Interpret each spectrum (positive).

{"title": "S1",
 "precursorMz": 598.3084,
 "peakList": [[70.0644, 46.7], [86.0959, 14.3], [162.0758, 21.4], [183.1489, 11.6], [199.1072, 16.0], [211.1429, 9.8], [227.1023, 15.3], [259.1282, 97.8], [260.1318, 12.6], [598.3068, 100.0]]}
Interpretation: Small ions: 86.0959 C5H12N+, 70.0644 C4H8N+. Possible markers: 70.0644 (proline immonium). Retention time: 312 s.

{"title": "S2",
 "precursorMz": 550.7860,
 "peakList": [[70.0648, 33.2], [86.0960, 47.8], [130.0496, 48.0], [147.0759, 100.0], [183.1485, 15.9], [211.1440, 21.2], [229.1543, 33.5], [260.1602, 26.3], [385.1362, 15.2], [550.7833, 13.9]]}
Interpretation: Small ions: 147.0759 C5H11N2O3+, 130.0496 C5H8NO3+, 86.0960 C5H12N+, 70.0648 C4H8N+. Possible markers: 86.0960 (leucine or isoleucine immonium), 70.0648 (proline immonium). Retention time: 430 s.

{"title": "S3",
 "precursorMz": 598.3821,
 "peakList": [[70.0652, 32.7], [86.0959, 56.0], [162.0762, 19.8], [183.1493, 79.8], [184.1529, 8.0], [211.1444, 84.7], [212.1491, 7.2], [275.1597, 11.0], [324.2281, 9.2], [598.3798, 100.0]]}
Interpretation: Peaks explained: 211.1444 C11H19N2O2+, 183.1493 C10H19N2O+, 86.0959 C5H12N+, 70.0652 C4H8N+. Ion formula probably C29H52N5O8+. Retention time: 432 s.
Ranked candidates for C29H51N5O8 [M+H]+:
- CCC(C)C(NC(=O)C1CCCN1C(=O)C(C)NC(=O)C(C)NC(=O)OC(C)(C)C)C(=O)NC(CC(C)C)C(=O)OC, p=0.11
- not listed, p=0.89

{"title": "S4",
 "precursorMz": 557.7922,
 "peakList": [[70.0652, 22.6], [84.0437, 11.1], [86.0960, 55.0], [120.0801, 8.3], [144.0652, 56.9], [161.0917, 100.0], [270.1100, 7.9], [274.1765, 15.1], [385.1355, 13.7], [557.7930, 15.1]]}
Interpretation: Small ions: 161.0917 C6H13N2O3+, 144.0652 C6H10NO3+, 86.0960 C5H12N+, 84.0437 C4H6NO+, 70.0652 C4H8N+. Possible markers: 86.0960 (leucine or isoleucine immonium), 70.0652 (proline immonium). Retention time: 458 s.

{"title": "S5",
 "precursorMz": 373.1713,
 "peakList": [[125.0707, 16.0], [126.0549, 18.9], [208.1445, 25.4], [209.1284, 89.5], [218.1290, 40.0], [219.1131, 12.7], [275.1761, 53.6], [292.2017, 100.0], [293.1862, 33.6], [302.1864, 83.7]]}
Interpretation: Small ions: 126.0549 C6H8NO2+, 125.0707 C6H9N2O+. Retention time: 629 s.

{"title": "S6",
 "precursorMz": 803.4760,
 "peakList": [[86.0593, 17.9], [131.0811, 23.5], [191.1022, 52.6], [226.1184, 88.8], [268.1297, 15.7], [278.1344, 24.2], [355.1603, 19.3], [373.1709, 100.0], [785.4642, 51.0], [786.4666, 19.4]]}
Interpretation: Mass differences fit H2O to 785.4642. Small ions: 131.0811 C5H11N2O2+, 86.0593 C4H8NO+. Retention time: 663 s.

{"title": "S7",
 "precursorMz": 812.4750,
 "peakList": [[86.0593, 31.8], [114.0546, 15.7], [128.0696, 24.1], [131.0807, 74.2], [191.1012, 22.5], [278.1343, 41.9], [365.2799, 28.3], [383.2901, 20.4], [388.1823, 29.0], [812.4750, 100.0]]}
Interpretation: Small ions: 131.0807 C5H11N2O2+, 114.0546 C5H8NO2+, 86.0593 C4H8NO+. Retention time: 672 s.

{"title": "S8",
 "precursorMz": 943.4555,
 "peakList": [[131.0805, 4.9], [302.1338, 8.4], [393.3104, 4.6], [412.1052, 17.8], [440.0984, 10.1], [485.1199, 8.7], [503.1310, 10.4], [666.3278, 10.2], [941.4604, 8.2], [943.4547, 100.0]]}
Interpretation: Small ions: 131.0805 C5H11N2O2+. Retention time: 740 s.

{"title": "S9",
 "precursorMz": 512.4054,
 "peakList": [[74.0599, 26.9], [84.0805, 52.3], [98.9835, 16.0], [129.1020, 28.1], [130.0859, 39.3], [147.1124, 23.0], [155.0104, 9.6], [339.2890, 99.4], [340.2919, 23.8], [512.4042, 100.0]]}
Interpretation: Peaks explained: 339.2890 C21H39O3+, 147.1124 C6H15N2O2+, 130.0859 C6H12NO2+, 129.1020 C6H13N2O+, 84.0805 C5H10N+, 74.0599 C3H8NO+. Likely formula C28H53N3O5 ([M+H]+, ion C28H54N3O5+). Retention time: 763 s.
Ranked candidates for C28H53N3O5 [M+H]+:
- CCCCCCCCC=CCCCCCCCC(=O)NC(C(=O)NC(CCCCN)C(=O)O)C(C)O (in silico), p=0.08
- CCCCCCCCC=CCCCCCCCC(=O)NC(CCCCN)C(=O)NC(C(=O)O)C(C)O (in silico), p=0.04
- CCCCCCCCC=CCCCCCCCC(=O)OC(C)C(N)C(=O)NC(CCCCN)C(=O)O (in silico), p=0.03
- not listed, p=0.85

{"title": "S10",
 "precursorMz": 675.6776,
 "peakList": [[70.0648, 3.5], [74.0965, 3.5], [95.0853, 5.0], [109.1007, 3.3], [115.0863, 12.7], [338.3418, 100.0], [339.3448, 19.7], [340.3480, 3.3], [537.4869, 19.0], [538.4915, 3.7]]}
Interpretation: The ion at 338.3418 would be the monomer if this is a proton-bound dimer. Small ions: 115.0863 C5H11N2O+, 95.0853 C7H11+. Retention time: 1078 s.

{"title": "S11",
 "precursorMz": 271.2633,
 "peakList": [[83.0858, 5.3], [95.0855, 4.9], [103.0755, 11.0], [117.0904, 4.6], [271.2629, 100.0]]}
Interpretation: Assigned ions: 117.0904 C6H13O2+, 103.0755 C5H11O2+, 95.0855 C7H11+, 83.0858 C6H11+. [M+H]+ of C17H34O2; probably Methyl hexadecanoate, CCCCCCCCCCCCCCCC(=O)OC or a near isomer. Retention time: 1137 s.
Ranked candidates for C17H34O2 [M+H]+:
- Methyl hexadecanoate, CCCCCCCCCCCCCCCC(=O)OC, p=0.44
- Ethyl pentadecanoate, CCCCCCCCCCCCCCC(=O)OCC, p=0.15
- not listed, p=0.41

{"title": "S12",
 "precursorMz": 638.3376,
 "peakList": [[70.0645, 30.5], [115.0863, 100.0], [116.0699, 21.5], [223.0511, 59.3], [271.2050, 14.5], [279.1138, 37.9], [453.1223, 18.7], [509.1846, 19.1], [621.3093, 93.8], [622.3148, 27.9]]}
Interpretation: Fragments: 621.3093 C33H51O7P2+, 509.1846 C25H35O7P2+, 453.1223 C21H27O7P2+, 279.1138 C15H20O3P+, 271.2050 C19H27O+, 223.0511 C11H12O3P+. Ion formula probably C33H54NO7P2+. Retention time: 1141 s.

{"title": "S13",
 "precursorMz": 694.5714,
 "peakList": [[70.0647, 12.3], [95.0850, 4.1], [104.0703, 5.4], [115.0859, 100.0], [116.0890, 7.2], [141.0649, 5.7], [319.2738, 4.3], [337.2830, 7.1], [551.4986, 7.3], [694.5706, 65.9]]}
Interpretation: Small ions: 141.0649 C6H9N2O2+, 115.0859 C5H11N2O+, 104.0703 C4H10NO2+, 70.0647 C4H8N+. Retention time: 1216 s.

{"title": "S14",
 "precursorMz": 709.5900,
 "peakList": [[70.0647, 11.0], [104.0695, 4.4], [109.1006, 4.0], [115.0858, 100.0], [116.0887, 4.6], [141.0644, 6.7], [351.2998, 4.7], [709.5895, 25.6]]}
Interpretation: Small ions: 115.0858 C5H11N2O+, 70.0647 C4H8N+. Retention time: 1308 s.

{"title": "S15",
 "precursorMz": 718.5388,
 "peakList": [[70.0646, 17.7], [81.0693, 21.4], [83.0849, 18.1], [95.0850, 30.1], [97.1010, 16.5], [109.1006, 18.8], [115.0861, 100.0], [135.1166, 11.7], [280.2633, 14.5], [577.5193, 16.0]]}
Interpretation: Main product ions: 109.1006 C8H13+, 95.0850 C7H11+, 81.0693 C6H9+. Ion formula C39H77NO8P+; adduct and structure open. Class: Glycerophospholipids. Retention time: 1419 s.

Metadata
Sample origin: Vibrio coralliilyticus
Mass spectrometer: impact II
Extract: fresh (wet) material
Material: bacterial culture from coral isolate
